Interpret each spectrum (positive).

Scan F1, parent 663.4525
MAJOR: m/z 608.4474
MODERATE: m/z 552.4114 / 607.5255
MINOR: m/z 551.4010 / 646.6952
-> The ion is C42H64O4P+. A better scan would help confirm this. Much of the strong signal is not assigned to this ion. tR 21.9 min.

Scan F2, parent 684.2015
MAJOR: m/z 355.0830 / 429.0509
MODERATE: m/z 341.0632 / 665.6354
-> Reads as siloxane background ion. A better scan would help confirm this. Estimated probability 0.93. tR 22.0 min.

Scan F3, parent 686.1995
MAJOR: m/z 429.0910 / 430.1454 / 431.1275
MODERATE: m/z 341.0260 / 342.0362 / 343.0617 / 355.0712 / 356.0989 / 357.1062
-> Reads as siloxane background ion. A better scan would help confirm this. Estimated probability 0.93. tR 22.0 min.

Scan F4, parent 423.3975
MAJOR: m/z 423.3974 [precursor]
MODERATE: m/z 95.0850 [C7H11+] / 109.1008 [C8H13+] / 123.1165 [C9H15+] / 135.1165 [C10H15+] / 149.1321 [C11H17+] / 163.1478 [C12H19+] / 177.1635 [C13H21+] / 189.1635 [C14H21+] / 191.1792 [C14H23+] / 203.1790 [C15H23+] / 217.1944 [C16H25+] / 231.2102 [C17H27+] / 245.2258 [C18H29+]
-> Ion formula probably C31H51+. Estimated probability 0.81. tR 22.1 min.

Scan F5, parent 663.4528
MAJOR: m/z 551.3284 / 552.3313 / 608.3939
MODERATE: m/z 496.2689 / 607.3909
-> Likely formula C42H63O4P ([M+H]+, ion C42H64O4P+). tR 22.1 min.

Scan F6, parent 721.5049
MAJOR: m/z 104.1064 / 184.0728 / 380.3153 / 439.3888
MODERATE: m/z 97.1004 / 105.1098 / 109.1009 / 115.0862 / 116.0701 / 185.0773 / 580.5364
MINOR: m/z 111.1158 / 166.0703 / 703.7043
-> Small ions: 116.0701 C5H10NO2+, 115.0862 C5H11N2O+, 109.1009 C8H13+, 104.1064 C5H14NO+, 97.1004 C7H13+. Often a marker: 104.1064 (choline); isomers are possible. tR 22.1 min.

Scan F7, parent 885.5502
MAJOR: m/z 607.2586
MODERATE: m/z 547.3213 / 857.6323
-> Likely formula C55H72N4O6 ([M+H]+, ion C55H73N4O6+). tR 22.1 min.

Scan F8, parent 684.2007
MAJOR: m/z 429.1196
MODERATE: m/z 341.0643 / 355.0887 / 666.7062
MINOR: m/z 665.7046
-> Reads as siloxane background ion. A better scan would help confirm this. Estimated probability 0.93. tR 22.2 min.

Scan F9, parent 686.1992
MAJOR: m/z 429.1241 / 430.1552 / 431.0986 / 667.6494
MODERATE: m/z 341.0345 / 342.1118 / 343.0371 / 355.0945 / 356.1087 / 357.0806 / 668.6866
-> Reads as siloxane background ion. A better scan would help confirm this. Estimated probability 0.93. tR 22.2 min.

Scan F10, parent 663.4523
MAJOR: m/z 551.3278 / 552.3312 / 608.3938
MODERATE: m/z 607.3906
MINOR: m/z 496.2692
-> Likely formula C42H63O4P ([M+H]+, ion C42H64O4P+). tR 22.2 min.

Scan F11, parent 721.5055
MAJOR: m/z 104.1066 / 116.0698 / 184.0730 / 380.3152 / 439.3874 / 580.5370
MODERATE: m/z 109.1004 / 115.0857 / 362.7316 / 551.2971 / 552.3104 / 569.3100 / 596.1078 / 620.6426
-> Small ions: 116.0698 C5H10NO2+, 115.0857 C5H11N2O+, 109.1004 C8H13+, 104.1066 C5H14NO+. Often a marker: 104.1066 (choline); isomers are possible. tR 22.2 min.

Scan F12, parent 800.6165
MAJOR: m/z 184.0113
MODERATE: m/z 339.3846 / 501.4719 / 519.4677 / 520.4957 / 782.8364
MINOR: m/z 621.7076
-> Ion formula probably C45H87NO8P+. A better scan would help confirm this. tR 22.3 min.

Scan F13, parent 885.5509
MAJOR: m/z 547.2325 [C33H31N4O4+] / 606.2463 [C35H34N4O6+•] / 607.2541 [C35H35N4O6+]
MODERATE: m/z 579.2586 [C34H35N4O5+] / 857.5558 [C54H73N4O5+ loss of CO] / 885.5496 [precursor]
-> [M+H]+ of C55H72N4O6; a weak lead is Pheophytin-b, C=Cc1c(C)c2cc3nc(c4c5[nH]c(cc6nc(cc1[nH]2)C(C=O)=C6CC)c(C)c5C(=O)C4C(=O)OC)C(CCC(=O)OCC=C(C)CCCC(C)CCCC(C)CCCC(C)C)C3C or something close to it. Likely class: Tetrapyrroles and derivatives. Estimated probability 0.67. tR 22.3 min.
Possible structures for C55H72N4O6 [M+H]+ (probability): Pheophytin-b, C=Cc1c(C)c2cc3nc(c4c5[nH]c(cc6nc(cc1[nH]2)C(C=O)=C6CC)c(C)c5C(=O)C4C(=O)OC)C(CCC(=O)OCC=C(C)CCCC(C)CCCC(C)CCCC(C)C)C3C 0.67; none of these 0.33

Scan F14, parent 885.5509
MAJOR: m/z 547.3095 [C40H39N2+] / 607.3415
MODERATE: m/z 857.6638
-> [M+H]+ of C55H72N4O6; a weak lead is Pheophytin-b, C=Cc1c(C)c2cc3nc(c4c5[nH]c(cc6nc(cc1[nH]2)C(C=O)=C6CC)c(C)c5C(=O)C4C(=O)OC)C(CCC(=O)OCC=C(C)CCCC(C)CCCC(C)CCCC(C)C)C3C or something close to it. Likely class: Tetrapyrroles and derivatives. A better scan would help confirm this. Estimated probability 0.61. tR 22.3 min.
Possible structures for C55H72N4O6 [M+H]+ (probability): Pheophytin-b, C=Cc1c(C)c2cc3nc(c4c5[nH]c(cc6nc(cc1[nH]2)C(C=O)=C6CC)c(C)c5C(=O)C4C(=O)OC)C(CCC(=O)OCC=C(C)CCCC(C)CCCC(C)CCCC(C)C)C3C 0.61; none of these 0.39

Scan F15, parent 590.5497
MAJOR: m/z 304.2990 [C21H38N+]
MODERATE: m/z 286.2734 [C17H36NO2+] / 287.2729 [C21H35+] / 322.3097 [C21H40NO+] / 590.5486 [precursor]
MINOR: m/z 96.0803 [C6H10N+] / 133.1009 [C10H13+] / 147.1165 [C11H15+] / 382.3311 [C23H44NO3+] / 572.5388 [C38H70NO2+ loss of H2O]
-> Probably Cer 38:3;O2, C38H71NO3, as [M+H]+. Estimated probability 0.73. tR 22.3 min.

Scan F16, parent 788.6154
MAJOR: m/z 183.9914 [C7H5O4P+•]
MODERATE: m/z 770.7068
-> Ion formula probably C44H87NO8P+. Estimated probability 0.58. tR 22.3 min.

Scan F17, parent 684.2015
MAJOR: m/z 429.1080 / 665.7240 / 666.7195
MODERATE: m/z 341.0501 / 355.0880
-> Reads as siloxane background ion. A better scan would help confirm this. Estimated probability 0.93. tR 22.3 min.

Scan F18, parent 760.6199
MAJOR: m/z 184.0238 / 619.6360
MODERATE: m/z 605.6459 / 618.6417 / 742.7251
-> Ion formula probably C43H87NO7P+. A better scan would help confirm this. tR 22.3 min.

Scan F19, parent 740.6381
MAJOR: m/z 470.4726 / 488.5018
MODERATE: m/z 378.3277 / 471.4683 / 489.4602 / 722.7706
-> The ion is C44H86NO7+. A better scan would help confirm this. tR 22.4 min.

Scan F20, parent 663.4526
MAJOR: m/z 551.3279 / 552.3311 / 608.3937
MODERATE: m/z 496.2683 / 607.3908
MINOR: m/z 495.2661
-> Likely formula C42H63O4P ([M+H]+, ion C42H64O4P+). tR 22.4 min.

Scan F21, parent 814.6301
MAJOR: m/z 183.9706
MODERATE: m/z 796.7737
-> Ion formula probably C46H89NO8P+. A better scan would help confirm this. Much of the strong signal is not assigned to this ion. tR 22.4 min.

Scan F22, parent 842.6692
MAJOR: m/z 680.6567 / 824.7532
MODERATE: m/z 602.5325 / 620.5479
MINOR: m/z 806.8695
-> Ion formula probably C48H92NO10+. A better scan would help confirm this. tR 22.5 min.

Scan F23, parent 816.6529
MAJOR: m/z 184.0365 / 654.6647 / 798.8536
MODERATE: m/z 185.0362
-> Ion formula probably C46H90NO10+. A better scan would help confirm this. tR 22.5 min.

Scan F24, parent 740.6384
MAJOR: m/z 470.4381 / 488.4662 [C29H62NO4+]
MODERATE: m/z 471.4545 / 489.4255 / 722.7531
-> Likely formula C44H85NO7 ([M+H]+, ion C44H86NO7+). Likely class: Glycerolipids. A better scan would help confirm this. Estimated probability 0.93. tR 22.5 min.

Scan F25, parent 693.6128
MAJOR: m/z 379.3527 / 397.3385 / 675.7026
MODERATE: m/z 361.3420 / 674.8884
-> Ion formula probably C42H81N2O5+. A better scan would help confirm this. Much of the strong signal is not assigned to this ion. tR 22.6 min.

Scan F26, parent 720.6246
MAJOR: m/z 720.6249 [precursor]
MODERATE: m/z 104.1067 [C5H14NO+] / 184.0731 [C5H15NO4P+]
MINOR: m/z 115.0863 / 164.0927
-> A weak lead: LPC O-33:0, C41H86NO6P, [M+H]+. Estimated probability 0.81. tR 22.6 min.

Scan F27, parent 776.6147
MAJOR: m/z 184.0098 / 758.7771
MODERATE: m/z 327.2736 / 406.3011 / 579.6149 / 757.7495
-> Ion formula probably C43H87NO8P+. A better scan would help confirm this. tR 22.7 min.

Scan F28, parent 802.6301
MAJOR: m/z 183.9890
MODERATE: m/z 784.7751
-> Ion formula probably C45H89NO8P+. tR 22.7 min.

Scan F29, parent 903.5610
MAJOR: m/z 503.2436 / 537.2487 [C32H33N4O4+] / 538.2566 [C34H36NO5+] / 565.2438 [C33H33N4O5+] / 581.2751 [C34H37N4O5+] / 607.2545 [C35H35N4O6+] / 625.2648 [C35H37N4O7+]
MODERATE: m/z 521.2542 / 547.2319 [C33H31N4O4+] / 606.2464 [C37H36NO7+] / 799.5518 / 816.5534 / 885.5510 [C55H73N4O6+ loss of H2O] / 903.5609 [precursor]
-> [M+H]+ of C55H74N4O7; a weak lead is C=Cc1c(C)c2cc3nc(c4c5nc(cc6[nH]c(cc1[nH]2)c(C)c6CC)C(C)=C5C(=O)OC4(O)C(=O)OC)C(CCC(=O)OCC=C(C)CCCC(C)CCCC(C)CCCC(C)C)C3C or something close to it. Likely class: Tetrapyrroles and derivatives. Estimated probability 0.63. tR 22.7 min.
Possible structures for C55H74N4O7 [M+H]+ (probability): C=Cc1c(C)c2cc3nc(c4c5nc(cc6[nH]c(cc1[nH]2)c(C)c6CC)C(C)=C5C(=O)OC4(O)C(=O)OC)C(CCC(=O)OCC=C(C)CCCC(C)CCCC(C)CCCC(C)C)C3C 0.63; none of these 0.37

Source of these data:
Source given for the study: soil microbial community
Mass spectrometer: LTQ Orbitrap Velos Pro
Preparation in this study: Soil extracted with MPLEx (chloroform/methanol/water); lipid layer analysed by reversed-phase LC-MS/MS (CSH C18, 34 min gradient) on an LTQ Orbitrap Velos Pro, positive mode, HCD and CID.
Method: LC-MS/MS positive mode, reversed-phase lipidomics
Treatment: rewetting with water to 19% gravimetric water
Time: 20 min after wet-up
Material: arid grassland soil
Study: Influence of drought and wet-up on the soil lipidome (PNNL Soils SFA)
